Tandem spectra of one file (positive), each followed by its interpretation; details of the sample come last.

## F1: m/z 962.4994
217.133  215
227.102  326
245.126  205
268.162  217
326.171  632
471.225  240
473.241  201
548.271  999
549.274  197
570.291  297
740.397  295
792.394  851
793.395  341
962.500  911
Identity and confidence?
Likely formula C48H67N9O12 ([M+H]+, ion C48H68N9O12+). Estimated probability 0.85. Retention time: 5.0 min.
Peak assignments: 217.133: C13H17N2O+; 962.500: C48H68N9O12+ precursor
Ranked candidates for C48H67N9O12 [M+H]+: CC(NC(=O)C(N)C(C)C)C(=O)N1CCCC1C(=O)NC(Cc1ccccc1)C(=O)N1CCCC1C(=O)NC(CCC(=O)O)C(=O)NC(C(=O)NC(Cc1ccccc1)C(=O)NCC(=O)O)C(C)C (in silico) 14%; not listed 86%

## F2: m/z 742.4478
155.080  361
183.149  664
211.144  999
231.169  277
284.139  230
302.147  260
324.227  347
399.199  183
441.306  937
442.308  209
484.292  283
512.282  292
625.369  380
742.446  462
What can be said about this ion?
Tentatively CCC(C)C(NC(=O)C(NC(=O)C1CCCN1C(=O)C(Cc1ccccc1)NC(=O)C1CCCN1C(=O)CN)C(C)CC)C(=O)NC(C(=O)O)C(C)C or a related isomer (C38H59N7O8, [M+H]+). Class: Polypeptides. Estimated probability 0.52. Retention time: 5.2 min.
Peak assignments: 155.080: C7H11N2O2+; 183.149: C10H19N2O+; 211.144: C11H19N2O2+; 231.169: C11H23N2O3+; 284.139: C16H18N3O2+; 302.147: C16H20N3O3+; 324.227: C17H30N3O3+; 742.446: C38H60N7O8+ precursor
Ranked candidates for C38H59N7O8 [M+H]+: CCC(C)C(NC(=O)C(NC(=O)C1CCCN1C(=O)C(Cc1ccccc1)NC(=O)C1CCCN1C(=O)CN)C(C)CC)C(=O)NC(C(=O)O)C(C)C 42%; CCC(C)C(NC(=O)C1CCCN1C(=O)C(Cc1ccccc1)NC(=O)C1CCCN1C(=O)CN)C(=O)NC(CC(C)C)C(=O)NC(C(=O)O)C(C)C 12%; not listed 46%

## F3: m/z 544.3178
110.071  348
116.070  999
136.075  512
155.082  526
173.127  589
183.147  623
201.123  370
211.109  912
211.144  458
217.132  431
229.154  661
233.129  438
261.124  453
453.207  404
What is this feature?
Low-mass fragments fit 116.070 C5H10NO2+. No confident formula. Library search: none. Retention time: 5.4 min.

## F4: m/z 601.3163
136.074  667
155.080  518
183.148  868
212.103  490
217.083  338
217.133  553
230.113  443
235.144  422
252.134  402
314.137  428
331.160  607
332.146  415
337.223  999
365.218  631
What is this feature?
No confident formula. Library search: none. Retention time: 4.7 min.

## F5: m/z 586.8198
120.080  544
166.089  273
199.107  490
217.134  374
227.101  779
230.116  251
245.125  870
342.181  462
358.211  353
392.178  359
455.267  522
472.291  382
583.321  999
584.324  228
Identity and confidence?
Low-mass fragments fit 120.080 C8H10N+. Often a marker: 120.080 (phenylalanine immonium); isomers are possible. No confident formula. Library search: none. Retention time: 5.4 min.

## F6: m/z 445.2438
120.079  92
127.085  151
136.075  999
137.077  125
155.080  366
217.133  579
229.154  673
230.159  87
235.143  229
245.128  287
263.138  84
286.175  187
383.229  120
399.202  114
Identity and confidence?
Neutral losses: C2H6O to 399.202. Ranked ion formulas (unconfirmed): C23H33N4O5+, score 0.08. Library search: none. Retention time: 4.9 min.

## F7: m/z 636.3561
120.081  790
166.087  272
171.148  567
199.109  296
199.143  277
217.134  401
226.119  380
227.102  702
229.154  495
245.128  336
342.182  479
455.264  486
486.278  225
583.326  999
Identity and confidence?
Low-mass fragments fit 120.081 C8H10N+. Often a marker: 120.081 (phenylalanine immonium); isomers are possible. No confident formula. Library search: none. Retention time: 5.5 min.

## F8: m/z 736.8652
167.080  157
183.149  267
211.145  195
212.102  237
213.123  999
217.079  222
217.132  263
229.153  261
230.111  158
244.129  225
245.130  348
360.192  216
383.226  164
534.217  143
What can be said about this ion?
No confident formula. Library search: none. Retention time: 4.9 min.

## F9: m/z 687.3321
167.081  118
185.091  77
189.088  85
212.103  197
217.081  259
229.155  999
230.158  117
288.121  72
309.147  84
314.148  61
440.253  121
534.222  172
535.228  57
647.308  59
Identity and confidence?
No confident formula. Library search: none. Retention time: 4.7 min.

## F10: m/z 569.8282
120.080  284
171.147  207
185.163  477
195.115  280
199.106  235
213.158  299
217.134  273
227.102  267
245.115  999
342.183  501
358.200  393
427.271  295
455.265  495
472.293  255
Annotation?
Low-mass fragments fit 120.080 C8H10N+. Often a marker: 120.080 (phenylalanine immonium); isomers are possible. No confident formula. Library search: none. Retention time: 5.2 min.

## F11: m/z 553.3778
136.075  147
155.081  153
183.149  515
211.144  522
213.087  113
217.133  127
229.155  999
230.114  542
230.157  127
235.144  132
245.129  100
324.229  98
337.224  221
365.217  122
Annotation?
Likely formula C28H49N5O6 ([M+H]+, ion C28H50N5O6+). The selected precursor is its M+1 isotope peak. Estimated probability 0.84. Retention time: 4.8 min.

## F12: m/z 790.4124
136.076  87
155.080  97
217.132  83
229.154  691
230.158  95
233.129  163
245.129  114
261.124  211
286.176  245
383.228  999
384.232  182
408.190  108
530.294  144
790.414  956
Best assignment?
[M+H]+ of C41H55N7O9; probably CCC(C)C(NC(=O)C1CCCN1C(=O)CNC(=O)C1CCCN1C(=O)C(Cc1ccccc1)NC(=O)C1CCCN1C(=O)C(N)Cc1ccc(O)cc1)C(=O)O or a near isomer. Estimated probability 0.71. Retention time: 4.7 min.
Peak assignments: 136.076: C8H10NO+; 155.080: C7H11N2O2+; 217.132: C13H17N2O+; 229.154: C11H21N2O3+; 233.129: C13H17N2O2+; 245.129: C14H17N2O2+; 261.124: C14H17N2O3+; 790.414: C41H56N7O9+ precursor
Ranked candidates for C41H55N7O9 [M+H]+: CCC(C)C(NC(=O)C1CCCN1C(=O)CNC(=O)C1CCCN1C(=O)C(Cc1ccccc1)NC(=O)C1CCCN1C(=O)C(N)Cc1ccc(O)cc1)C(=O)O 71%; not listed 29%

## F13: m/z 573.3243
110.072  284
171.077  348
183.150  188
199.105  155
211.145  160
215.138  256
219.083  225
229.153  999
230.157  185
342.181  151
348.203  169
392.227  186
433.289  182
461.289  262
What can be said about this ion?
Tentative composition C25H45N6O9+. Estimated probability 0.51. Retention time: 5.5 min.
Peak assignments: 110.072: C5H8N3+; 171.077: C7H11N2O3+; 183.150: C10H19N2O+; 211.145: C11H19N2O2+; 215.138: C10H19N2O3+; 229.153: C11H21N2O3+

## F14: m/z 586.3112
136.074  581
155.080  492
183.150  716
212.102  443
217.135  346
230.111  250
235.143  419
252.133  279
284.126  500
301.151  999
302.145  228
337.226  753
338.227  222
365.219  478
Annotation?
Tentative composition C26H44N5O10+. This spectrum alone may not be enough to confirm it. Estimated probability 0.58. Retention time: 4.8 min.
Peak assignments: 136.074: C8H10NO+; 155.080: C7H11N2O2+; 212.102: C9H14N3O3+; 230.111: C9H16N3O4+; 235.143: C13H19N2O2+; 252.133: C12H18N3O3+; 284.126: C17H18NO3+

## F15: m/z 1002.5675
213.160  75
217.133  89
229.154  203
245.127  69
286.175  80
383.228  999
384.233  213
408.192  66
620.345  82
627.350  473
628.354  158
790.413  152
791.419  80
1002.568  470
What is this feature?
Likely formula C52H75N9O11 ([M+H]+, ion C52H76N9O11+). Estimated probability 0.88. Retention time: 5.3 min.
Peak assignments: 213.160: C11H21N2O2+; 217.133: C13H17N2O+; 229.154: C11H21N2O3+; 245.127: C14H17N2O2+; 1002.568: C52H76N9O11+ precursor

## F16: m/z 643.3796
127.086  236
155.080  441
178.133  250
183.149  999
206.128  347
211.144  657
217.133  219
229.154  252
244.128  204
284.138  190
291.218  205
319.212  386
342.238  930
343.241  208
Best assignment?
Tentatively CCC(C)C(NC(=O)C1CCCN1C(=O)C(Cc1ccccc1)NC(=O)C1CCCN1C(=O)CN)C(=O)NC(CC(C)C)C(=O)O or a related isomer (C33H50N6O7, [M+H]+). Estimated probability 0.51. Retention time: 5.0 min.
Peak assignments: 127.086: C6H11N2O+; 155.080: C7H11N2O2+; 178.133: C10H16N3+; 183.149: C10H19N2O+; 206.128: C11H16N3O+; 211.144: C11H19N2O2+; 217.133: C13H17N2O+; 229.154: C11H21N2O3+; 244.128: C10H18N3O4+; 284.138: C16H18N3O2+; 342.238: C17H32N3O4+
Ranked candidates for C33H50N6O7 [M+H]+: CCC(C)C(NC(=O)C(NC(=O)C1CCCN1C(=O)C(Cc1ccccc1)NC(=O)C1CCCN1C(=O)CN)C(C)CC)C(=O)O 9%; CCC(C)C(NC(=O)C1CCCN1C(=O)C(Cc1ccccc1)NC(=O)C1CCCN1C(=O)CN)C(=O)NC(CC(C)C)C(=O)O 3%; not listed 88%

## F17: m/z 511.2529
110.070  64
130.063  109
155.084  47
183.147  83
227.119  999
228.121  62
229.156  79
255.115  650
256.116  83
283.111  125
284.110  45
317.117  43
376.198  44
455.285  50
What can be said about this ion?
Likely formula C27H34N4O6 ([M+H]+, ion C27H35N4O6+). Estimated probability 0.88. Retention time: 5.5 min.
Peak assignments: 110.070: C5H8N3+; 130.063: C9H8N+; 155.084: C12H11+; 183.147: C10H19N2O+; 227.119: C14H15N2O+; 255.115: C20H15+; 284.110: C13H18NO6+; 317.117: C21H17O3+

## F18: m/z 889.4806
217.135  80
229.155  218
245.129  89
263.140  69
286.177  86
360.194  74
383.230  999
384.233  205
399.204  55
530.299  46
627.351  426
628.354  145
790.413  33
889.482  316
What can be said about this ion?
Tentatively CCC(C)C(NC(=O)C1CCCN1C(=O)CNC(=O)C1CCCN1C(=O)C(Cc1ccccc1)NC(=O)C1CCCN1C(=O)C(Cc1ccc(O)cc1)NC(=O)C(N)C(C)C)C(=O)O or a related isomer (C46H64N8O10, [M+H]+). Estimated probability 0.51. Retention time: 4.9 min.
Ranked candidates for C46H64N8O10 [M+H]+: CCC(C)C(NC(=O)C1CCCN1C(=O)CNC(=O)C1CCCN1C(=O)C(Cc1ccccc1)NC(=O)C1CCCN1C(=O)C(Cc1ccc(O)cc1)NC(=O)C(N)C(C)C)C(=O)O 38%; not listed 62%

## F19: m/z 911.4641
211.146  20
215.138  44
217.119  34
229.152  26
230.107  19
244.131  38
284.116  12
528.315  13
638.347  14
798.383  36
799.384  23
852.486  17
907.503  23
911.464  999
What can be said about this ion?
Likely formula C46H64N8O10 ([M+Na]+, ion C46H64N8NaO10+). Class: Carboxylic acids and derivatives. This ion alone may not settle the call. Estimated probability 0.89. Retention time: 5.1 min.

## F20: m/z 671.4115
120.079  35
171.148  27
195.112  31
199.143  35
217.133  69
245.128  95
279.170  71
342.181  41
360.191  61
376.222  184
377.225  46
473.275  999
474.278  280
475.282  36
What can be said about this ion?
Tentatively CC(C)CC(NC(=O)C(Cc1ccccc1)NC(=O)C1CCCN1C(=O)C1CCCN1C(=O)C(NC(=O)C(N)C(C)C)C(C)C)C(=O)O or a related isomer (C35H54N6O7, [M+H]+). Class: Polypeptides. Estimated probability 0.58. Retention time: 4.9 min.
Peak assignments: 217.133: C13H17N2O+; 245.128: C14H17N2O2+; 279.170: C15H23N2O3+; 473.275: C25H37N4O5+
Ranked candidates for C35H54N6O7 [M+H]+: CC(C)CC(NC(=O)C(Cc1ccccc1)NC(=O)C1CCCN1C(=O)C1CCCN1C(=O)C(NC(=O)C(N)C(C)C)C(C)C)C(=O)O 58%; CCC(C)C(NC(=O)C(Cc1ccccc1)NC(=O)C1CCCN1C(=O)C1CCCN1C(=O)C(NC(=O)C(N)C(C)C)C(C)C)C(=O)O (in silico) 5%; not listed 37%

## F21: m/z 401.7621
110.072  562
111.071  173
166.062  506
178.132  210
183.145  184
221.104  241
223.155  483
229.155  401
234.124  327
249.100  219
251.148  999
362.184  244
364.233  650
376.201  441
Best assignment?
No confident formula. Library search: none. Retention time: 5.1 min.

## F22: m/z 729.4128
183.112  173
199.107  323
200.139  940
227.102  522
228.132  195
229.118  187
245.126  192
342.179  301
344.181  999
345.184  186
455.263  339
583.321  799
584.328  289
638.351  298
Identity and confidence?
Neutral losses: C3H9NO2 to 638.351. No confident formula. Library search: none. Retention time: 5.8 min.

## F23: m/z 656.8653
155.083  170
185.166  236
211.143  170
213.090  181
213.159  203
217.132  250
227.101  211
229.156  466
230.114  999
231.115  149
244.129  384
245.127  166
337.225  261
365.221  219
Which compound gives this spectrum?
No confident formula. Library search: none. Retention time: 5.1 min.

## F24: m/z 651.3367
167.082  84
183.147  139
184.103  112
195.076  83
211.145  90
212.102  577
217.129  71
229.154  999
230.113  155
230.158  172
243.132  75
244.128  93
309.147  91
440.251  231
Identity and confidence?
Likely formula C30H46N6O10 ([M+H]+, ion C30H47N6O10+). A better scan would help confirm this. Estimated probability 0.83. Retention time: 4.8 min.
Peak assignments: 195.076: C9H11N2O3+; 211.145: C11H19N2O2+; 212.102: C9H14N3O3+; 217.129: C8H17N4O3+; 229.154: C11H21N2O3+; 230.113: C9H16N3O4+; 243.132: C11H19N2O4+; 244.128: C10H18N3O4+

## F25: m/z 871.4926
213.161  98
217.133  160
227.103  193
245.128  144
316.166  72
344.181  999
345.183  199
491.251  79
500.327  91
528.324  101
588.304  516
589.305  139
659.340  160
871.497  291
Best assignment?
Likely formula C43H66N8O11 ([M+H]+, ion C43H67N8O11+). Estimated probability 0.76. Retention time: 4.8 min.
Peak assignments: 213.161: C16H21+; 217.133: C13H17N2O+; 245.128: C14H17N2O2+; 871.497: C43H67N8O11+ precursor

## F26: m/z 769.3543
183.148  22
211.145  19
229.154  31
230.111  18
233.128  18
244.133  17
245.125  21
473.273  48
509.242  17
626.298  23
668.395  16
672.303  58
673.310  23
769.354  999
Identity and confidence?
Likely formula C39H50N6O9 ([M+Na]+, ion C39H50N6NaO9+). Class: Polypeptides. This ion alone may not settle the call. Estimated probability 0.88. Retention time: 5.3 min.
Peak assignments: 183.148: C10H19N2O+; 244.133: C15H18NO2+; 672.303: C36H42N5O8+ (C3H8NNaO lost); 769.354: C39H50N6NaO9+ precursor

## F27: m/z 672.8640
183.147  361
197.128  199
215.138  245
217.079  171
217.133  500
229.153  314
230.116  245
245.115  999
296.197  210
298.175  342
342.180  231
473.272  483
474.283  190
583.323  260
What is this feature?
No confident formula. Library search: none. Retention time: 5.2 min.

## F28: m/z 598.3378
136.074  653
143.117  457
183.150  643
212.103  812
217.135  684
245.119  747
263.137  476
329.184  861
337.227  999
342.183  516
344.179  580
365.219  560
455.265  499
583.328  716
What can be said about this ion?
No confident formula. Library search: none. Retention time: 5.1 min.

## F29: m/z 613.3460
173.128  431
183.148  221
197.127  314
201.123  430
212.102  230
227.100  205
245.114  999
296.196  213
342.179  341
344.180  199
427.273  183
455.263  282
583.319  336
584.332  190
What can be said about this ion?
Tentative composition C29H49N4O10+. Estimated probability 0.51. Retention time: 5.1 min.
Peak assignments: 173.128: C8H17N2O2+; 183.148: C10H19N2O+; 197.127: C10H17N2O2+; 201.123: C9H17N2O3+; 212.102: C9H14N3O3+; 227.100: C10H15N2O4+; 296.196: C15H26N3O3+; 344.180: C15H26N3O6+; 427.273: C17H39N4O8+; 455.263: C24H39O8+

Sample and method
Species: Staphylococcus aureus
Acquired on: impact
Run details: method: positive polarity, MS2; medium: CA-MHB; time: 3.0 h; strain: LAC
Data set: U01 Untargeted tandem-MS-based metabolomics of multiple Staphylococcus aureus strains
